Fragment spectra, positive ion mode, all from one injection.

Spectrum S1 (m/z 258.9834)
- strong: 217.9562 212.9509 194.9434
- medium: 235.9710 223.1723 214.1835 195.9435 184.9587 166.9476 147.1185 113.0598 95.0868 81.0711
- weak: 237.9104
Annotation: Likely inorganic or metal-containing ion. Observed at 3.3 min.

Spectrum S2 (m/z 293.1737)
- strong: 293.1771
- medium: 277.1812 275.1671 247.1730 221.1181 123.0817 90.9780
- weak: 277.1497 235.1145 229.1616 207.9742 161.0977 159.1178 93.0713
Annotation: Composition C17H25O4+; not identified further. Observed at 3.3 min.

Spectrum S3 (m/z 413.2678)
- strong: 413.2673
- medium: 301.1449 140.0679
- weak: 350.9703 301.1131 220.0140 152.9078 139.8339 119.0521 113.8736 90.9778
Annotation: Ion formula probably C24H38NaO4+. A better scan would help confirm this. Observed at 3.3 min.

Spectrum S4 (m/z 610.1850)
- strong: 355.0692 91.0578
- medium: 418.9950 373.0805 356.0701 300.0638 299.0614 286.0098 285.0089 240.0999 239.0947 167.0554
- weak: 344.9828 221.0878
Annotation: Likely siloxane background ion. Observed at 3.3 min.

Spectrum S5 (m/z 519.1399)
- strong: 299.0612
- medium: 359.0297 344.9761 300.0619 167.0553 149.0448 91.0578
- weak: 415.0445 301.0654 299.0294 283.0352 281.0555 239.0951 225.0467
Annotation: Likely siloxane background ion. Observed at 3.4 min.

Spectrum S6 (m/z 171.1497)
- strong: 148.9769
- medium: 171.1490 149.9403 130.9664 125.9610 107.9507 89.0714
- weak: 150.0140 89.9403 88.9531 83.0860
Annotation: Ion formula probably C9H19N2O+. The call may need more than this one scan. Much of the strong signal is not assigned to this ion. Observed at 3.4 min.

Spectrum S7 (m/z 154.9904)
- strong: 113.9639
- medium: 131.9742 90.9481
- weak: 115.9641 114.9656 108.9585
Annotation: Likely inorganic or metal-containing ion. Observed at 3.3 min.

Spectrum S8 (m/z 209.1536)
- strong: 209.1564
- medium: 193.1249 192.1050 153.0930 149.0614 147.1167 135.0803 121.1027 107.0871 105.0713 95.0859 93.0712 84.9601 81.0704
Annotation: Fragments with one fitting formula: 147.1167 C11H15+, 95.0859 C7H11+, 81.0704 C6H9+. Observed at 3.3 min.

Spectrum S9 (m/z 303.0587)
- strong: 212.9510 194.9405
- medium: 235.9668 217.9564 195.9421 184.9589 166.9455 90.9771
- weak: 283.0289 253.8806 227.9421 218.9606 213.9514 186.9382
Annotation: Likely inorganic or metal-containing ion. Observed at 3.4 min.

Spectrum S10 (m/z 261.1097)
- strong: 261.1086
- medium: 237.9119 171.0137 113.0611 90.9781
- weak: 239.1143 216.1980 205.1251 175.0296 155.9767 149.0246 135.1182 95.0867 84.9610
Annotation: Ion formula probably C13H18NaO4+. Observed at 3.4 min.

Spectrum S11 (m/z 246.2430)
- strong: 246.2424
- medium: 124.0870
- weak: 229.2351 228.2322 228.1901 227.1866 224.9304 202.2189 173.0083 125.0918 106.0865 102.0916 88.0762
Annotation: Composition C14H32NO2+; not identified further. Class: Fatty Acyls. Observed at 3.4 min.
Peak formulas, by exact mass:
246.2424 C14H32NO2+ (precursor)
228.2322 C14H30NO+ (loss of H2O)

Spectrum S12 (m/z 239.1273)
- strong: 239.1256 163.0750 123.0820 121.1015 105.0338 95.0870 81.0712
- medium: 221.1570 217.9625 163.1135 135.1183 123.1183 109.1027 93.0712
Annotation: Ion formula probably C13H19O4+. Observed at 3.4 min.

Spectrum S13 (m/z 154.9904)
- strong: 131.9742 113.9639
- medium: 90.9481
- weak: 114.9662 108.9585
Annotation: Likely inorganic or metal-containing ion. Observed at 3.4 min.

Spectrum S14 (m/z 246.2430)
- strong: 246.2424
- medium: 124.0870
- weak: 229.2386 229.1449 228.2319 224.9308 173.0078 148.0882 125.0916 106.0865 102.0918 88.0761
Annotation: Composition C14H32NO2+; not identified further. Observed at 3.3 min.

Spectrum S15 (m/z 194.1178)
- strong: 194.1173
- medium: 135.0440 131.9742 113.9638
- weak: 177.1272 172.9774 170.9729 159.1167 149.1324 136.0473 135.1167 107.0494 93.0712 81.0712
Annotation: Composition C11H16NO2+; not identified further. A better scan would help confirm this. Observed at 3.4 min.

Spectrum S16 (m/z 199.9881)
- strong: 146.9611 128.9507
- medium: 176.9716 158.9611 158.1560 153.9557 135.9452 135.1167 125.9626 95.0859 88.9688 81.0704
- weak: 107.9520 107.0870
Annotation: Likely inorganic or metal-containing ion. Observed at 3.4 min.

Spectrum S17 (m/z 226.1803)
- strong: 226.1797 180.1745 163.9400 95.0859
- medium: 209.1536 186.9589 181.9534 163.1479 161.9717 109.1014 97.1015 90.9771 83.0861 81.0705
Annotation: Ion formula probably C13H24NO2+. Another ion of the same compound would help confirm this. Observed at 3.3 min.

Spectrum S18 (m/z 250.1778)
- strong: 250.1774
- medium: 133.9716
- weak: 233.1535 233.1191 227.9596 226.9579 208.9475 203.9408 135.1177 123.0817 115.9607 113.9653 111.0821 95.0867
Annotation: No confident match or formula. Observed at 3.4 min.

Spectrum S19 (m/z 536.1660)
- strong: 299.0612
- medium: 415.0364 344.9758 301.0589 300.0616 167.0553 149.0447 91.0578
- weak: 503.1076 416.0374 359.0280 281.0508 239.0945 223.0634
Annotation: Likely siloxane background ion. Observed at 3.4 min.

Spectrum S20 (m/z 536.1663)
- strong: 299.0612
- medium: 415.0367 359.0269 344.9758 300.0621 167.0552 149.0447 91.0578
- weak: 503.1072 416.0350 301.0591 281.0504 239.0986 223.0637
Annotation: Likely siloxane background ion. Observed at 3.3 min.

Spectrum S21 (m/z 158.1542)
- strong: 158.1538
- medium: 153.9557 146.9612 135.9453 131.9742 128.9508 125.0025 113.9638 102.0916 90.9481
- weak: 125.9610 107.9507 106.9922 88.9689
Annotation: Ion formula probably C9H20NO+. Much of the strong signal is not assigned to this ion. Observed at 3.4 min.

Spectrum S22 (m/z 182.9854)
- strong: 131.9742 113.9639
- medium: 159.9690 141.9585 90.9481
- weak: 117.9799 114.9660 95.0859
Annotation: Likely inorganic or metal-containing ion. Observed at 3.4 min.

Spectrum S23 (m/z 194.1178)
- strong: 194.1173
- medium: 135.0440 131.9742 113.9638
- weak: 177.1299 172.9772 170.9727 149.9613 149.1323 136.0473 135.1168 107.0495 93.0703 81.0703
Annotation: Ion formula probably C11H16NO2+. Observed at 3.3 min.

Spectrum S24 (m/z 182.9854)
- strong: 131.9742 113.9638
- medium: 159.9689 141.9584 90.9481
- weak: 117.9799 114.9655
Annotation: Likely inorganic or metal-containing ion. Observed at 3.3 min.

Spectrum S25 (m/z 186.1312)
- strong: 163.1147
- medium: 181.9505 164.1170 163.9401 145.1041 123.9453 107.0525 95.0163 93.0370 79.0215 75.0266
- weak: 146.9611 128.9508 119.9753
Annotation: Unknown. Observed at 3.4 min.

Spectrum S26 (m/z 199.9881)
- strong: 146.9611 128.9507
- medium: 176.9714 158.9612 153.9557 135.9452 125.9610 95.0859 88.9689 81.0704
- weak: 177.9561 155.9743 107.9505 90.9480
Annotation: Likely inorganic or metal-containing ion. Observed at 3.3 min.

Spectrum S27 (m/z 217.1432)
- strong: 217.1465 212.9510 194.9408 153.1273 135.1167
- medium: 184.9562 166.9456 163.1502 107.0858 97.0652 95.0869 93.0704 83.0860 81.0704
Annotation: Mass differences fit CH2O2 + H2O to 153.1273. Fragments with one fitting formula: 97.0652 C6H9O+, 83.0860 C6H11+, 81.0704 C6H9+. Observed at 3.4 min.

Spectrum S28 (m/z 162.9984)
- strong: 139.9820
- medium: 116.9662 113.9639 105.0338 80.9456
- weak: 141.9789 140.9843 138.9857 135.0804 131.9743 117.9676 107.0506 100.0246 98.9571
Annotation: Likely inorganic or metal-containing ion. Observed at 3.4 min.

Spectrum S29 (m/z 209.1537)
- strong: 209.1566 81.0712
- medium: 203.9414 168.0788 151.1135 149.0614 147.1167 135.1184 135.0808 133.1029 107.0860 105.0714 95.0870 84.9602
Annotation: Fragments with one fitting formula: 147.1167 C11H15+, 135.0808 C9H11O+, 107.0860 C8H11+. Observed at 3.4 min.

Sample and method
Instrument: Q Exactive
This injection: run type: blank
Dataset: MS Human Habitat Group 4
MassIVE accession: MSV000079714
